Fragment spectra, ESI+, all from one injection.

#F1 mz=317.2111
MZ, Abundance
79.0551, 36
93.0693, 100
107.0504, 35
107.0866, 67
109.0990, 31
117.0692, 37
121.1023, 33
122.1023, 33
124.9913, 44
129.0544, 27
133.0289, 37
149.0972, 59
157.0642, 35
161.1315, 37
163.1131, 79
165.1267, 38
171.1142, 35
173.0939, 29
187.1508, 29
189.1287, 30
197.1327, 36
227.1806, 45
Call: C20H29O3+; most likely C20H28O3 as [M+H]+. No structure assigned. Eluted at 543 s.

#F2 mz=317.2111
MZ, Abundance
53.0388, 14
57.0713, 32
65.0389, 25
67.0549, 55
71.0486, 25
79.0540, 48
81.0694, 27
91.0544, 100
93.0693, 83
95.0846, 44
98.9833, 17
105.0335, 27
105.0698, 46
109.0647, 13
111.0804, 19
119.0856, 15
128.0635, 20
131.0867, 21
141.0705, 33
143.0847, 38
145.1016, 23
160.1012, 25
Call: C20H29O3+; most likely C20H28O3 as [M+H]+. No structure assigned. Estimated probability 0.84. Eluted at 543 s.
Structure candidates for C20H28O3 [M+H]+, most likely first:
  Nandrolone acetate, CC(=O)OC1CCC2C3CCC4=CC(=O)CCC4C3CCC12C: 0.06
  17-hydroxy-17-methylandrost-4-ene-3,6-dione, CC12CCC(=O)C=C1C(=O)CC1C2CCC2(C)C1CCC2(C)O: 0.05
  something else: 0.89
Annotated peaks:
  145.1016 = C11H13+
  143.0847 = C11H11+
  141.0705 = C11H9+
  119.0856 = C9H11+
  111.0804 = C7H11O+
  109.0647 = C7H9O+
  105.0698 = C8H9+
  105.0335 = C7H5O+
  95.0846 = C7H11+
  93.0693 = C7H9+
  91.0544 = C7H7+
  81.0694 = C6H9+
  79.0540 = C6H7+
  71.0486 = C4H7O+
  67.0549 = C5H7+
  65.0389 = C5H5+
  53.0388 = C4H5+

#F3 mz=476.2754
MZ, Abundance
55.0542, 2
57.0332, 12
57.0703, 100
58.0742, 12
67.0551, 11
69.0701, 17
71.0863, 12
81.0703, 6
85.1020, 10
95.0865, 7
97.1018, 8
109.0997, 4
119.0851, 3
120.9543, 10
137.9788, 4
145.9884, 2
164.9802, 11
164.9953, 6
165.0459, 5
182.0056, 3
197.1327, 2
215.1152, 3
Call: Probably LPE 16:0, C21H44NO7P, as [M+Na]+. This scan alone may not settle the call. Estimated probability 0.70. Eluted at 544 s.
Annotated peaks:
  97.1018 = C7H13+
  95.0865 = C7H11+
  85.1020 = C6H13+
  81.0703 = C6H9+
  71.0863 = C5H11+
  69.0701 = C5H9+
  67.0551 = C5H7+
  57.0703 = C4H9+
  57.0332 = C3H5O+

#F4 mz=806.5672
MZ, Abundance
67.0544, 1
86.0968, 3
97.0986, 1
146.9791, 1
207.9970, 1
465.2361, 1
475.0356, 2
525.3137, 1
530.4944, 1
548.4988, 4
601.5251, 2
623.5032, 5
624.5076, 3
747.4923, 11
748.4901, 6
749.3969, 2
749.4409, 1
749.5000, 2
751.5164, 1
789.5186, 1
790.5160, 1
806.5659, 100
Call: Probably PC 36:3, C44H82NO8P, as [M+Na]+. Estimated probability 0.76. Eluted at 544 s.
Annotated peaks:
  806.5659 = precursor
  748.4901 = C40H72NNaO8P+ (loss of C4H10)
  747.4923 = C41H73NaO8P+ (loss of C3H9N)
  624.5076 = C35H72NNaO4P+
  623.5032 = C41H67O4+
  530.4944 = C35H64NO2+
  465.2361 = C23H39NaO6P+
  86.0968 = C5H12N+
  67.0544 = C5H7+

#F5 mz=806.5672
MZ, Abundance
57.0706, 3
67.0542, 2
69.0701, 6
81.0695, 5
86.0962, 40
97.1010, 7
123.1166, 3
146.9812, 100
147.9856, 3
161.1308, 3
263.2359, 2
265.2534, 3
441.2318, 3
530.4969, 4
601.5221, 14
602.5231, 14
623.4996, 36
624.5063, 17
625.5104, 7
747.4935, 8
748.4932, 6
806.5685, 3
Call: C44H82NNaO8P+; most likely C44H82NO8P as [M+Na]+. No structure assigned. Class: Glycerophospholipids. Estimated probability 0.81. Eluted at 544 s.
Annotated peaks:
  806.5685 = precursor
  747.4935 = C41H73NaO8P+ (loss of C3H9N)
  601.5221 = C42H67NO+•
  146.9812 = C2H5NaO4P+
  97.1010 = C7H13+
  86.0962 = C5H12N+
  81.0695 = C6H9+
  69.0701 = C5H9+

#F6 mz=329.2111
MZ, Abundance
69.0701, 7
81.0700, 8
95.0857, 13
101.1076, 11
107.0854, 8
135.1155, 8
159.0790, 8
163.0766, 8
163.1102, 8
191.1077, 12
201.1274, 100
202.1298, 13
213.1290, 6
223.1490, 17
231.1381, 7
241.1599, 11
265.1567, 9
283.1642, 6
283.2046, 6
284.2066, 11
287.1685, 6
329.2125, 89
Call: C21H29O3+; most likely C21H28O3 as [M+H]+. No structure assigned. Class: Prenol lipids. Estimated probability 0.81. Eluted at 545 s.
Structure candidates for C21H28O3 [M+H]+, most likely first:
  CCC1(C(=O)O)CCCC2(C)c3ccc(C(C)C)cc3C(=O)CC12: 0.14
  Cc1c(C(C)C)ccc2c1C(=O)CC1C(C)(C(=O)O)CCCC21C: 0.08
  something else: 0.78
Annotated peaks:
  329.2125 = precursor
  231.1381 = C15H19O2+ (loss of C6H10O)
  223.1490 = C17H19+
  201.1274 = C14H17O+
  107.0854 = C8H11+
  95.0857 = C7H11+
  81.0700 = C6H9+
  69.0701 = C5H9+

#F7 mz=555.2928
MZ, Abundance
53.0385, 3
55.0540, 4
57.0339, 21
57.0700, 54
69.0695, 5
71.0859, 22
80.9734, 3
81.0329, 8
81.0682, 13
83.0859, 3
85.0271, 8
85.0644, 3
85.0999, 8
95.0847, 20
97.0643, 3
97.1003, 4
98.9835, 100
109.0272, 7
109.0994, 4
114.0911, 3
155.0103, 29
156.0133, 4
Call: Best ion formula, uncertain: C30H44NaO8+. This scan alone may not settle the call. Estimated probability 0.76. Eluted at 546 s.
Annotated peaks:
  97.1003 = C7H13+
  95.0847 = C7H11+
  81.0329 = C5H5O+
  71.0859 = C5H11+
  69.0695 = C5H9+
  57.0700 = C4H9+
  57.0339 = C3H5O+

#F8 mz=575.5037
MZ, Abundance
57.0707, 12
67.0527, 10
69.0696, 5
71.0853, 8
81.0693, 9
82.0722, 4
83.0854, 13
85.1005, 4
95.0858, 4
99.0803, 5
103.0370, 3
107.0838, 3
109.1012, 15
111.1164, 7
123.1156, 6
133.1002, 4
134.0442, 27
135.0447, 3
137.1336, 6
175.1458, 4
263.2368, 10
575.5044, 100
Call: Ion formula C37H67O4+; adduct and structure open. Estimated probability 0.98. Eluted at 546 s.
Annotated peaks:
  575.5044 = precursor
  263.2368 = C18H31O+
  133.1002 = C10H13+
  111.1164 = C8H15+
  109.1012 = C8H13+
  99.0803 = C6H11O+
  95.0858 = C7H11+
  85.1005 = C6H13+
  83.0854 = C6H11+
  81.0693 = C6H9+
  71.0853 = C5H11+
  69.0696 = C5H9+
  57.0707 = C4H9+

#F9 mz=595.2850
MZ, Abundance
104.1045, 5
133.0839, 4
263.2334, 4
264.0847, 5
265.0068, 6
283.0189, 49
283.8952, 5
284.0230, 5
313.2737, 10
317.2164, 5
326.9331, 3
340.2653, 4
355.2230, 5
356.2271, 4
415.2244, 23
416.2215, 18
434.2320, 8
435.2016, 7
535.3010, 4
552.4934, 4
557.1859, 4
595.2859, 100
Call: A weak lead: LPI 16:0, C25H49O12P, [M+Na]+. Eluted at 547 s.

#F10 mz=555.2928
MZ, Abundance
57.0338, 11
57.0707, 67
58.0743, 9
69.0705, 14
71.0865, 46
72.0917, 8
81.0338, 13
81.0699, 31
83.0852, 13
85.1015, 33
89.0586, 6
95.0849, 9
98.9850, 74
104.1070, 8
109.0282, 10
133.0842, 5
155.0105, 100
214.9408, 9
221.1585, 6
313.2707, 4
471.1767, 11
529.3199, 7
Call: Best ion formula, uncertain: C30H44NaO8+. This scan alone may not settle the call. Estimated probability 0.76. Eluted at 548 s.
Annotated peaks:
  109.0282 = C6H5O2+
  95.0849 = C7H11+
  85.1015 = C6H13+
  83.0852 = C6H11+
  81.0699 = C6H9+
  81.0338 = C5H5O+
  69.0705 = C5H9+
  57.0707 = C4H9+
  57.0338 = C3H5O+

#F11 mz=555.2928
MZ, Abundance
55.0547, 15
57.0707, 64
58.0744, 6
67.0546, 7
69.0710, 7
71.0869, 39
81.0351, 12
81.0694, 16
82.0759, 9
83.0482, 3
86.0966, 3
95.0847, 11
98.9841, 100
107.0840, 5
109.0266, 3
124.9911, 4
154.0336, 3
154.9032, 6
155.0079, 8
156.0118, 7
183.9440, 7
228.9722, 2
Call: Best ion formula, uncertain: C30H44NaO8+. This scan alone may not settle the call. Estimated probability 0.76. Eluted at 548 s.
Annotated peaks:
  95.0847 = C7H11+
  81.0694 = C6H9+
  67.0546 = C5H7+
  57.0707 = C4H9+
  55.0547 = C4H7+

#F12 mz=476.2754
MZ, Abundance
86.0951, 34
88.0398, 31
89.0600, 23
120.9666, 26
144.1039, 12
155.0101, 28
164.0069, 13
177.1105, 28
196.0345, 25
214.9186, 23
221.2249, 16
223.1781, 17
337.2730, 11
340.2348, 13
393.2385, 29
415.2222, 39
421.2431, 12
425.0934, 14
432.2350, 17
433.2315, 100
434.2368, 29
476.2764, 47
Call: A weak lead: LPE 16:0, C21H44NO7P, [M+Na]+. Estimated probability 0.51. Eluted at 548 s.
Annotated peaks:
  476.2764 = precursor
  433.2315 = C19H39NaO7P+ (loss of C2H5N)
  415.2222 = C19H37NaO6P+ (loss of C2H7NO)
  393.2385 = C17H39NaO6P+ (loss of C4H5NO)
  196.0345 = C3H12NNaO5P+
  89.0600 = C4H9O2+
  88.0398 = C3H6NO2+

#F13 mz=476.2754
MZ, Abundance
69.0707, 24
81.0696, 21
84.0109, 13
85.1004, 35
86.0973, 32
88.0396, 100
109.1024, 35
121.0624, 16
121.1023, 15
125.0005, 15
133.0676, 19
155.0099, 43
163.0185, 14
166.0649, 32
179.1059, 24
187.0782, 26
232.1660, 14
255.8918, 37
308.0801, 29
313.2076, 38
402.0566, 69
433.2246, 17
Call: Probably LPE 16:0, C21H44NO7P, as [M+Na]+. This scan alone may not settle the call. Estimated probability 0.70. Eluted at 548 s.
Annotated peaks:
  179.1059 = C11H15O2+
  166.0649 = C12H8N+
  121.0624 = C6H10NaO+
  88.0396 = C3H6NO2+
  86.0973 = C5H12N+
  85.1004 = C6H13+
  81.0696 = C6H9+
  69.0707 = C5H9+

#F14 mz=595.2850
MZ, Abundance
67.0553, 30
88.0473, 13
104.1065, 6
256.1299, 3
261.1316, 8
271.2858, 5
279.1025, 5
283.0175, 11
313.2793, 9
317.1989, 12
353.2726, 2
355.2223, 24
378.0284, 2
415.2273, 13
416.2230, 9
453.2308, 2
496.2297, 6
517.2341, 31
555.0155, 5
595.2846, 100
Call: Best ion formula, uncertain: C25H49NaO12P+. This scan alone may not settle the call. Eluted at 548 s.

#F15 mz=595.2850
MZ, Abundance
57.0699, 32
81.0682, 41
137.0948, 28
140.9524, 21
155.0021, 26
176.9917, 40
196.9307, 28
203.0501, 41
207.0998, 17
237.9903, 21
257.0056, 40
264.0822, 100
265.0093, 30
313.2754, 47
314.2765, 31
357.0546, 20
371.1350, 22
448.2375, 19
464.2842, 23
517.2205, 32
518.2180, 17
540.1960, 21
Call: A weak lead: LPI 16:0, C25H49O12P, [M+Na]+. This scan alone may not settle the call. Estimated probability 0.54. Eluted at 548 s.
Annotated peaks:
  357.0546 = C9H19NaO11P+
  265.0093 = C6H11NaO8P+
  207.0998 = C10H16NaO3+
  176.9917 = C3H7NaO5P+
  57.0699 = C4H9+

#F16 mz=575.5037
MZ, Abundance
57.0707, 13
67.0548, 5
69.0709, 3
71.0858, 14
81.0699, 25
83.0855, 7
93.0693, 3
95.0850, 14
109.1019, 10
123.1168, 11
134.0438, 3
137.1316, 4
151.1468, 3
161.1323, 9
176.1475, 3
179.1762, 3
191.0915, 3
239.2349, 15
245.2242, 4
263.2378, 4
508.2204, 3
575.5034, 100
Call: Best ion formula, uncertain: C37H67O4+. Class: Glycerolipids. Estimated probability 0.88. Eluted at 550 s.
Annotated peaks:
  575.5034 = precursor
  263.2378 = C18H31O+
  161.1323 = C12H17+
  137.1316 = C10H17+
  123.1168 = C9H15+
  109.1019 = C8H13+
  95.0850 = C7H11+
  93.0693 = C7H9+
  83.0855 = C6H11+
  81.0699 = C6H9+
  71.0858 = C5H11+
  67.0548 = C5H7+
  57.0707 = C4H9+

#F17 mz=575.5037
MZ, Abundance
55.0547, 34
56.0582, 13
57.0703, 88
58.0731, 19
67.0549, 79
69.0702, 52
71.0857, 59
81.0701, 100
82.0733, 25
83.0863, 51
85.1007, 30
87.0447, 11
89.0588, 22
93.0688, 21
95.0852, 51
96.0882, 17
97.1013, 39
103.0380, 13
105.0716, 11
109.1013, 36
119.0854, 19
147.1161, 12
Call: C37H67O4+; most likely C37H68O5 as [M+H-H2O]+. No structure assigned. Class: Glycerolipids. Estimated probability 0.90. Eluted at 550 s.
Annotated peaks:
  147.1161 = C11H15+
  119.0854 = C9H11+
  109.1013 = C8H13+
  103.0380 = C4H7O3+
  97.1013 = C7H13+
  95.0852 = C7H11+
  87.0447 = C4H7O2+
  85.1007 = C6H13+
  83.0863 = C6H11+
  81.0701 = C6H9+
  71.0857 = C5H11+
  69.0702 = C5H9+
  67.0549 = C5H7+
  57.0703 = C4H9+
  55.0547 = C4H7+

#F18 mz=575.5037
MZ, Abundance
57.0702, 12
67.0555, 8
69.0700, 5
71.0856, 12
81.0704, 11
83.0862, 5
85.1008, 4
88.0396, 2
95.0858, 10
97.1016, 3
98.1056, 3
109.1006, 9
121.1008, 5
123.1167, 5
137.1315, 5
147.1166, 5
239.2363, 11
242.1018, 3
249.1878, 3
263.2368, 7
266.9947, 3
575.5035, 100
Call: C37H67O4+; most likely C37H68O5 as [M+H-H2O]+. No structure assigned. Class: Glycerolipids. Estimated probability 0.89. Eluted at 551 s.
Annotated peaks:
  575.5035 = precursor
  263.2368 = C18H31O+
  239.2363 = C16H31O+
  147.1166 = C11H15+
  137.1315 = C10H17+
  123.1167 = C9H15+
  121.1008 = C9H13+
  109.1006 = C8H13+
  97.1016 = C7H13+
  95.0858 = C7H11+
  85.1008 = C6H13+
  83.0862 = C6H11+
  81.0704 = C6H9+
  71.0856 = C5H11+
  69.0700 = C5H9+
  57.0702 = C4H9+

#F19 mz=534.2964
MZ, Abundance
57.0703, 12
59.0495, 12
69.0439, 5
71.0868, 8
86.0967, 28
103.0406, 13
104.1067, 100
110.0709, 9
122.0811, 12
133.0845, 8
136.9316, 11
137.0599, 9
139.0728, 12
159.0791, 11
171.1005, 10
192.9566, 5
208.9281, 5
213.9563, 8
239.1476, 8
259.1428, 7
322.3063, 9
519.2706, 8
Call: Probably LPC 16:0, C24H50NO7P, as [M+K]+. This scan alone may not settle the call. Estimated probability 0.83. Eluted at 552 s.
Annotated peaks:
  137.0599 = C8H9O2+
  122.0811 = C4H12NO3+
  104.1067 = C5H14NO+
  86.0967 = C5H12N+
  59.0495 = C3H7O+
  57.0703 = C4H9+

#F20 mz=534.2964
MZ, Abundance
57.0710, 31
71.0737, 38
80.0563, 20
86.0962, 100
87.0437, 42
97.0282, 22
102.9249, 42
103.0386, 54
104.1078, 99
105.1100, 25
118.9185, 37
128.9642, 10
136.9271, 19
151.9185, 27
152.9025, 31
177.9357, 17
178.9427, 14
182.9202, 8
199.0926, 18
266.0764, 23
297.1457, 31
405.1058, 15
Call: Probably LPC 16:0, C24H50NO7P, as [M+K]+. This scan alone may not settle the call. Estimated probability 0.83. Eluted at 552 s.
Annotated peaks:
  104.1078 = C5H14NO+
  103.0386 = C4H7O3+
  97.0282 = C5H5O2+
  87.0437 = C4H7O2+
  86.0962 = C5H12N+

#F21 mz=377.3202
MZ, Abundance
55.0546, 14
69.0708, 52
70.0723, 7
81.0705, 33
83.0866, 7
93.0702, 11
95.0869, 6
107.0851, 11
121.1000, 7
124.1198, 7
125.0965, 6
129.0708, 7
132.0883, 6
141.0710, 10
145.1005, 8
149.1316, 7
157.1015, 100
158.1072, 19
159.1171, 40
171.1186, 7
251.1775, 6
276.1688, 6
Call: Best ion formula, uncertain: C28H41+. This spectrum alone may not be enough to confirm it. Estimated probability 0.67. Eluted at 554 s.
Structure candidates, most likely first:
  Cc1c2c(cc3c1CCC1(C)C3CCC1C(C)C=CC(C)C(C)C)CCC=C2 as [M+H]+: 0.09
  Cc1c2c(cc3c1CCC1(C)C3CCC1C(C)C=CC(C)C(C)C)CC(O)CC2 as [M+H-H2O]+: 0.03
  Cc1c2c(cc3c1CCC1(C)C(C(C)CCC(C)C(C)C)CC(O)C31O)CCCC2 as [M+H-2H2O]+: 0.03
  something else: 0.85
Annotated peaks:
  159.1171 = C12H15+
  157.1015 = C12H13+
  149.1316 = C11H17+
  145.1005 = C11H13+
  129.0708 = C10H9+
  107.0851 = C8H11+
  93.0702 = C7H9+
  81.0705 = C6H9+
  69.0708 = C5H9+
  55.0546 = C4H7+

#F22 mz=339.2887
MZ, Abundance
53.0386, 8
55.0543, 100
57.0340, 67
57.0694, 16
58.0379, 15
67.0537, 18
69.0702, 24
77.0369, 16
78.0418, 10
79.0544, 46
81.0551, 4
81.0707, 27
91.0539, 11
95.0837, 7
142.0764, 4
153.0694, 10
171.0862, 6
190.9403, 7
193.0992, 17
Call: C21H39O3+; most likely C21H38O3 as [M+H]+. No structure assigned. Estimated probability 0.77. Eluted at 555 s.
Structure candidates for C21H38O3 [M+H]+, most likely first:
  Glycidyl oleate, CCCCCCCCC=CCCCCCCCC(=O)OCC1CO1: 0.49
  something else: 0.51
Annotated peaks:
  91.0539 = C7H7+
  81.0707 = C6H9+
  79.0544 = C6H7+
  69.0702 = C5H9+
  67.0537 = C5H7+
  57.0694 = C4H9+
  57.0340 = C3H5O+
  55.0543 = C4H7+
  53.0386 = C4H5+

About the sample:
Organism or sample type: Tolypocladium inflatum
MS platform: 6545 Q-TOF LC/MS
Preparation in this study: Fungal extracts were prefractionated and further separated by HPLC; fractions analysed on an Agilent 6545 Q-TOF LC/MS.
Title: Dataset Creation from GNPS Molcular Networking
Keywords: fungi, peptaibols, peptaibiotics, tolypocladamide
